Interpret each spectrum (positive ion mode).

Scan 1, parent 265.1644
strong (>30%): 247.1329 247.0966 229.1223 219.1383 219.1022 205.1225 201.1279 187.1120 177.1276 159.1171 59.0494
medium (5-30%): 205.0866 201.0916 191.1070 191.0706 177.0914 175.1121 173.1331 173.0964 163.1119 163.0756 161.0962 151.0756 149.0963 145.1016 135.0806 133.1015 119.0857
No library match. Formula: undetermined. Fragments with one fitting formula: 173.1331 C13H17+, 145.1016 C11H13+, 59.0494 C3H7O+. tR 846 s.

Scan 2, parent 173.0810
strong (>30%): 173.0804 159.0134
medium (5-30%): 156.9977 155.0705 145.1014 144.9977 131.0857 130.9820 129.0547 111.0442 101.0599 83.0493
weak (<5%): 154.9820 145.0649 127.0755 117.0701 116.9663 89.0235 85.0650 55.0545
Composition C8H13O4+; not identified further. May be an in-source fragment. tR 848 s.

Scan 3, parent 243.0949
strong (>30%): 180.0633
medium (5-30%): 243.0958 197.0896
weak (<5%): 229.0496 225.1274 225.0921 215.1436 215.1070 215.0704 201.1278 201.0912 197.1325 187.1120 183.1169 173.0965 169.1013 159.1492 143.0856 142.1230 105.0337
Best ion formula, uncertain: C8H14F3N2O3+. Likely class: Carboxylic acids and derivatives. This scan alone may not settle the call. tR 849 s.
Peak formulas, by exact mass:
- 180.0633 C7H9F3NO+
- 197.0896 C7H12F3N2O+
- 243.0958 precursor
Possible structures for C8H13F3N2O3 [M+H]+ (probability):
- N(6)-trifluoroacetyl-lysine, NC(CCCCNC(=O)C(F)(F)F)C(=O)O, p=0.28
- other, p=0.72

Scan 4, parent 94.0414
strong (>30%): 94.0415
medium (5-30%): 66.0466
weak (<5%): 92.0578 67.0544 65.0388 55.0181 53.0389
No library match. Formula: undetermined. Precursor loses CO to 66.0466. Fragments with one fitting formula: 65.0388 C5H5+. tR 850 s.

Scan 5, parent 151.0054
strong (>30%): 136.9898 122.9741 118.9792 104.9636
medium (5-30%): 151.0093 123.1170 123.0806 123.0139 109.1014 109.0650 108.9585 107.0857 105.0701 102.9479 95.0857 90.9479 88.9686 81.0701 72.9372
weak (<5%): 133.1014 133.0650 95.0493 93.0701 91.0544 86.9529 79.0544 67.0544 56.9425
Reads as inorganic or metal-containing ion. tR 852 s.

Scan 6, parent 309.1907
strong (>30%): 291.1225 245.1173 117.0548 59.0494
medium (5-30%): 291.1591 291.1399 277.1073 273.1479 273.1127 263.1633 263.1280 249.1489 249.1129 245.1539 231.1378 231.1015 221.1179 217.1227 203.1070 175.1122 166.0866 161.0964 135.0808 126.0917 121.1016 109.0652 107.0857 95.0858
Best ion formula, uncertain: C14H29O7+. This scan alone may not settle the call. tR 853 s.

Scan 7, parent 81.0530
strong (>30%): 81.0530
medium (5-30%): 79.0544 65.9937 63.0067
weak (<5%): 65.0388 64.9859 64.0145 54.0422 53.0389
Best ion formula, uncertain: C5H6N+. What was isolated is the M+1 isotope of that ion. tR 855 s.

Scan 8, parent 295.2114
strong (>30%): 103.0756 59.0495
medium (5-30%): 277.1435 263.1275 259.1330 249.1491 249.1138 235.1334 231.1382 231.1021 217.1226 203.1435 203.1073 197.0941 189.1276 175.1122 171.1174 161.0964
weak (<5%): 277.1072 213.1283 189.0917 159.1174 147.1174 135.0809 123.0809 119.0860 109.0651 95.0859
Ion C14H31O6+, likely [M+H]+ of C14H30O6; structure open. tR 856 s.
Peak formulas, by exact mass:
- 59.0495 C3H7O+
- 95.0859 C7H11+
- 103.0756 C5H11O2+
- 109.0651 C7H9O+
- 123.0809 C8H11O+
- 135.0809 C9H11O+
- 161.0964 C11H13O+

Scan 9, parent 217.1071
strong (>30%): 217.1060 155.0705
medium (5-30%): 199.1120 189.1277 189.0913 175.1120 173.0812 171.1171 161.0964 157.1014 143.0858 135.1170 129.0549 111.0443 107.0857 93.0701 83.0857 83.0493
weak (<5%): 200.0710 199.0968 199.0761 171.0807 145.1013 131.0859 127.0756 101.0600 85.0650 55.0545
Ion C10H17O5+, likely [M+H]+ of C10H16O5; structure open. tR 857 s.
Peak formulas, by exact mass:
- 55.0545 C4H7+
- 83.0493 C5H7O+
- 83.0857 C6H11+
- 85.0650 C5H9O+
- 93.0701 C7H9+
- 101.0600 C5H9O2+
- 107.0857 C8H11+
- 111.0443 C6H7O2+
- 127.0756 C7H11O2+
- 129.0549 C6H9O3+
- 155.0705 C8H11O3+
- 173.0812 C8H13O4+
- 199.0968 C10H15O4+
- 217.1060 precursor
Possible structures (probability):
- Lactone G (AA-DEG), O=C1CCCCC(=O)OCCOCCO1 as [M+H]+, p=0.30
- bis(2-hydroxyethyl) hexanedioate, O=C(CCCCC(=O)OCCO)OCCO as [M+H-H2O]+, p=0.06
- other, p=0.64

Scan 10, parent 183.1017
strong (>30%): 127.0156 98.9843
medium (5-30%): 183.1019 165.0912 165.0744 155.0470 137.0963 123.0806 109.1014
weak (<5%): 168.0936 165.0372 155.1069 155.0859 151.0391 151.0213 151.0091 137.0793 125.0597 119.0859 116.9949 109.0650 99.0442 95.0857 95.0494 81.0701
Composition C10H15O3+; not identified further. This scan alone may not settle the call. Some main peaks are unassigned, so the spectrum may be mixed. tR 858 s.

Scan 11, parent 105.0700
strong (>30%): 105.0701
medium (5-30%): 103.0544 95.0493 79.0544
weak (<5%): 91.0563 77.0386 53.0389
Composition C8H9+; not identified further. tR 862 s.

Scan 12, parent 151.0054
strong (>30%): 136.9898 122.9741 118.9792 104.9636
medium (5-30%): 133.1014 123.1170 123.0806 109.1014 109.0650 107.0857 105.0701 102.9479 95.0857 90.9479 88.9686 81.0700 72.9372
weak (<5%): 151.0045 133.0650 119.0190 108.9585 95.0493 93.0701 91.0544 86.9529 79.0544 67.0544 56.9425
Reads as inorganic or metal-containing ion. tR 863 s.

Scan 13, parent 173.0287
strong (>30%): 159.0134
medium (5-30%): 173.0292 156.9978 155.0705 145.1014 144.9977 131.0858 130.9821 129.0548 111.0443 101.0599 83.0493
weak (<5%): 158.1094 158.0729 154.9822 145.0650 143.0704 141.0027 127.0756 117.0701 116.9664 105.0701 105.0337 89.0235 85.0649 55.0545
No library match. Formula: undetermined. tR 864 s.

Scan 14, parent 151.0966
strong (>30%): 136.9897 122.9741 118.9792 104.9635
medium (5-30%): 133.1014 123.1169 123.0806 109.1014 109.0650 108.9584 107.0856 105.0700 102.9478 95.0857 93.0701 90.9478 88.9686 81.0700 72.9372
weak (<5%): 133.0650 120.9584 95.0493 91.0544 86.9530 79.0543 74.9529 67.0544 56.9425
Ion C6H15O4+, likely [M+H]+ of C6H14O4; structure open. Some main peaks are unassigned, so the spectrum may be mixed. tR 865 s.

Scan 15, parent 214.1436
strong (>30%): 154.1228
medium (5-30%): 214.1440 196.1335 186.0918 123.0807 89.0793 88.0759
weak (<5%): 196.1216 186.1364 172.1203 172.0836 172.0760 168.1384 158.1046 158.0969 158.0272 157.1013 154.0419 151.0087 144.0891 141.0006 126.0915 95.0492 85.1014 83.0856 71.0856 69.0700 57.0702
Ion C11H20NO3+, likely [M+H]+ of C11H19NO3; structure open. tR 869 s.
Peak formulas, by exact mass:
- 57.0702 C4H9+
- 88.0759 C4H10NO+
- 123.0807 C8H11O+
- 154.1228 C9H16NO+
- 196.1335 C11H18NO2+
- 214.1440 precursor

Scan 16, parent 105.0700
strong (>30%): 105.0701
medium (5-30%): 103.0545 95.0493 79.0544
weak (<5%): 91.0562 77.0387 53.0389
Composition C8H9+; not identified further. tR 873 s.

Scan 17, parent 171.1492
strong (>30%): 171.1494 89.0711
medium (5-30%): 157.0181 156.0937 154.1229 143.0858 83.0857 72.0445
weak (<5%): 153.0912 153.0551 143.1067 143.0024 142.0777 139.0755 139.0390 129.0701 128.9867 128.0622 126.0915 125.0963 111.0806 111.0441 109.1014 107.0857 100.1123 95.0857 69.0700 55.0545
Tentatively 3-Cyclohexyl-1,1-dimethylurea, CN(C)C(=O)NC1CCCCC1 or a related isomer (C9H18N2O, [M+H]+). tR 874 s.
Peak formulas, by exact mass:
- 72.0445 C3H6NO+
- 83.0857 C6H11+
- 89.0711 C3H9N2O+
- 111.0806 C7H11O+
- 125.0963 C8H13O+
- 154.1229 C9H16NO+
- 171.1494 precursor
Possible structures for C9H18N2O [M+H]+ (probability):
- 3-Cyclohexyl-1,1-dimethylurea, CN(C)C(=O)NC1CCCCC1, p=0.28
- other, p=0.72

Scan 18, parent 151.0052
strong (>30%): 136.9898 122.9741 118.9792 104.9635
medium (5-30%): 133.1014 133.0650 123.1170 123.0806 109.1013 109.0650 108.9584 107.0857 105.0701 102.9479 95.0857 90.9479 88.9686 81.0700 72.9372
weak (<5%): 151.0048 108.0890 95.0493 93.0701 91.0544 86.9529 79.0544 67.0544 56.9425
Reads as inorganic or metal-containing ion. tR 875 s.

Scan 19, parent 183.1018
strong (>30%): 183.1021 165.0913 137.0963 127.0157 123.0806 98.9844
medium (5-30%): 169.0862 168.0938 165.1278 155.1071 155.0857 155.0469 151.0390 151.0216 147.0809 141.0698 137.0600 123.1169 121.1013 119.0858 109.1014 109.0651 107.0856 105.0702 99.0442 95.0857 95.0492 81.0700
Ion C10H15O3+, likely [M+H]+ of C10H14O3; structure open. tR 875 s.
Peak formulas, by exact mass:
- 81.0700 C6H9+
- 95.0492 C6H7O+
- 95.0857 C7H11+
- 99.0442 C5H7O2+
- 105.0702 C8H9+
- 107.0856 C8H11+
- 109.0651 C7H9O+
- 109.1014 C8H13+
- 119.0858 C9H11+
- 121.1013 C9H13+
- 123.0806 C8H11O+
- 137.0600 C8H9O2+
- 137.0963 C9H13O+
- 147.0809 C10H11O+
- 155.1071 C9H15O2+
- 165.0913 C10H13O2+
- 169.0862 C9H13O3+
- 183.1021 precursor

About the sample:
Acquired on: Q Exactive HF
Study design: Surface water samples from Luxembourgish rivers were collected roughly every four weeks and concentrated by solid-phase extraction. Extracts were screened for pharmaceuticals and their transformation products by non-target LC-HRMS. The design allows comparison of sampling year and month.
This injection: material: river surface water; extract: solid-phase extraction (HLB disk), acetonitrile/water 10:90; setting: river, Luxembourg monitoring; method: LC-HRMS Q Exactive HF, positive mode
Study: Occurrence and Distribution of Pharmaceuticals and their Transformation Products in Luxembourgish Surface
